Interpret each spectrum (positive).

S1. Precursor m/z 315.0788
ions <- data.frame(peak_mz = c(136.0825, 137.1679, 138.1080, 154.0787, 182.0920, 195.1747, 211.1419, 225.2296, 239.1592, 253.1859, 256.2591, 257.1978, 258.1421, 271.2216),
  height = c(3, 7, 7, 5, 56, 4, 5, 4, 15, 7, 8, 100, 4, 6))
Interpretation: The ion is C10H16N2NaO8+. A better scan would help confirm this. Some main peaks are unassigned, so the spectrum may be mixed. RT = 2.0 min

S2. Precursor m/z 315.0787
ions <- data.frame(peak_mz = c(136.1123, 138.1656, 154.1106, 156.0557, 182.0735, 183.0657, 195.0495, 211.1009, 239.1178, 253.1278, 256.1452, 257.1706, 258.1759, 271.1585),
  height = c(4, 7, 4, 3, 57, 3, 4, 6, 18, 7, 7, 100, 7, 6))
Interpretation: Tentative composition C10H16N2NaO8+. A better scan would help confirm this. Some main peaks are unassigned, so the spectrum may be mixed. RT = 2.0 min

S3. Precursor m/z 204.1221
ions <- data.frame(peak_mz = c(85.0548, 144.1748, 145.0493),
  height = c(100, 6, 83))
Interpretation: The ion is C9H18NO4+. A better scan would help confirm this. Some main peaks are unassigned, so the spectrum may be mixed. RT = 2.0 min

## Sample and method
Species: Homo sapiens
Acquired on: LTQ Orbitrap Velos (Thermo Scientific)
Study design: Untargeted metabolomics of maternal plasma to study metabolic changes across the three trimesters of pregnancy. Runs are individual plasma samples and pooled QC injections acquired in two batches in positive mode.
Material: maternal plasma
Project: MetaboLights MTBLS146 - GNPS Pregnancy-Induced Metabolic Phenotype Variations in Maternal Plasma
